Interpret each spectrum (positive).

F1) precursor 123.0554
(53.0394 2) [C4H5+ loss of C2H2N2O];
(55.0550 2) [C4H7+ loss of C2N2O];
(67.0548 4) [C5H7+ loss of CN2O];
(68.0501 1) [C4H6N+ loss of C2HNO];
(70.0657 1);
(78.0341 1) [C5H4N+ loss of CH3NO];
(79.0547 6);
(80.0499 22) [C5H6N+ loss of HNCO];
(81.0703 6);
(82.0654 2);
(93.0703 3);
(95.0495 13);
(95.0607 3) [C5H7N2+ loss of CO];
(96.0447 14) [C5H6NO+ loss of HCN];
(97.0288 2);
(97.0765 2);
(105.0700 6);
(123.0553 100) [C6H7N2O+ precursor]
Identity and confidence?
Tentatively Nicotinamide, NC(=O)c1cccnc1 or a related isomer (C6H6N2O, [M+H]+). Class: Pyridines and derivatives. It comes off at 0.2 min.
Candidates for C6H6N2O [M+H]+, with the chance of each: Nicotinamide, NC(=O)c1cccnc1: 43%; not listed: 57%

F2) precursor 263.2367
(55.0549 27) [C4H7+];
(67.0548 75) [C5H7+];
(69.0704 30) [C5H9+];
(72.9376 22);
(79.0547 23) [C6H7+];
(81.0704 100) [C6H9+];
(84.9602 24);
(93.0703 31) [C7H9+];
(95.0858 95) [C7H11+];
(98.9756 53);
(107.0859 22) [C8H11+];
(109.1014 39) [C8H13+];
(122.0715 28);
(180.8880 28);
(208.8831 55);
(226.8936 51);
(245.2256 48);
(263.2363 71) [C18H31O+ precursor]
What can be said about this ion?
Composition C18H31O+; not identified further. Class: Fatty Acyls. It comes off at 0.2 min.

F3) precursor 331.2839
(57.0706 93) [C4H9+];
(67.0547 34) [C5H7+];
(71.0860 71) [C5H11+];
(81.0702 44) [C6H9+];
(83.0860 24) [C6H11+];
(85.1014 34) [C6H13+];
(95.0858 54) [C7H11+];
(109.1012 35) [C8H13+];
(136.0614 17);
(170.9135 33);
(188.9248 40);
(208.8829 21);
(212.9245 100);
(230.9345 41);
(236.8778 19);
(239.2357 24);
(272.9454 28);
(313.2730 61) [C19H37O3+ loss of H2O]
What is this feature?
Composition C19H39O4+; not identified further. Class: Glycerolipids. It comes off at 0.2 min.

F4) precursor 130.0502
(69.0704 5);
(84.0448 27) [C4H6NO+ loss of CH2O2];
(84.0812 5);
(86.0968 100);
(90.0553 84);
(130.0498 4) [C5H8NO3+ precursor]
Best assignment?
Composition C5H8NO3+; not identified further. Class: Carboxylic acids and derivatives. It comes off at 0.4 min.
Candidates, with the chance of each: Pyroglutamic acid, O=C1CCC(C(=O)O)N1 as [M+H]+: 30%; glutamic acid, NC(CCC(=O)O)C(=O)O as [M+H-H2O]+: 4%; not listed: 66%

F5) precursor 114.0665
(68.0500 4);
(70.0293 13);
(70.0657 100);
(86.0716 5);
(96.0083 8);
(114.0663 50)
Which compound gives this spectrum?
Likely formula C4H7N3O ([M+H]+, ion C4H8N3O+). It comes off at 0.4 min.

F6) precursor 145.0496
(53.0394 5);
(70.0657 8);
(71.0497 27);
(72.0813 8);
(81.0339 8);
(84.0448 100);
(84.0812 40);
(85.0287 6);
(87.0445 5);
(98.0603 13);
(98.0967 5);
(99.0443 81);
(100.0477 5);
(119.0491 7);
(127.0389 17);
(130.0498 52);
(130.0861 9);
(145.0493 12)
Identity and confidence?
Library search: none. Formula: undetermined. Precursor loses H2O to 127.0389, CH2O2 to 99.0443, C2H2O3 to 71.0497. Fragments with one fitting formula: 99.0443 C5H7O2+, 87.0445 C4H7O2+, 85.0287 C4H5O2+, 84.0448 C4H6NO+, 81.0339 C5H5O+, 71.0497 C4H7O+, 53.0394 C4H5+. Often a marker: 84.0448 (glutamate or glutamine fragment); isomers are possible. It comes off at 0.4 min.

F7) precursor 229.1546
(58.0658 5) [C3H8N+];
(60.0814 7) [C3H10N+ protonated trimethylamine];
(70.0657 28) [C4H8N+ pyrrolinium (proline/pyrrolidine immonium)];
(96.0813 1) [C6H10N+];
(114.0551 3) [C5H8NO2+];
(114.0913 2) [C6H12NO+];
(116.0705 1) [C5H10NO2+];
(124.0757 3) [C7H10NO+];
(142.0861 28) [C7H12NO2+ loss of C4H9NO];
(143.0899 2);
(170.0805 1);
(229.1542 100) [C11H21N2O3+ precursor]
What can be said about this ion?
Likely Tmap, CC(C(=O)N1CCCC1C(=O)[O-])[N+](C)(C)C (C11H21N2O3, [M]+). Class: Carboxylic acids and derivatives. It comes off at 0.5 min.
Candidates for C11H20N2O3 [M]+, with the chance of each: Tmap, CC(C(=O)N1CCCC1C(=O)[O-])[N+](C)(C)C: 70%; not listed: 30%

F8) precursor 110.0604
(53.0393 5) [C4H5+ loss of C2H3NO];
(55.0550 9) [C4H7+ loss of C2HNO];
(65.0392 5) [C5H5+ loss of CH3NO];
(67.0548 12) [C5H7+ loss of HNCO];
(68.0501 8) [C4H6N+ loss of C2H2O];
(70.0657 4);
(80.0500 4) [C5H6N+ loss of CH2O];
(81.0340 10) [C5H5O+ loss of CH3N];
(81.0704 4);
(82.0530 5);
(82.0656 17) [C5H8N+ loss of CO];
(83.0497 9) [C5H7O+ loss of HCN];
(83.0608 11);
(87.0044 4);
(88.0046 5);
(95.0606 6);
(97.0099 3);
(110.0602 100) [C6H8NO+ precursor]
What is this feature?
Ion formula probably C6H8NO+. It comes off at 0.5 min.

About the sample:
Organism or sample type: Mus musculus
Instrument: Q Exactive Plus
This injection: material: oesophagus; method: C8 column, positive mode, Q Exactive Plus; time: 17 days after infection; health: acute Chagas disease; treatment: infected, vehicle (water); strain: C3H/HeJ
Data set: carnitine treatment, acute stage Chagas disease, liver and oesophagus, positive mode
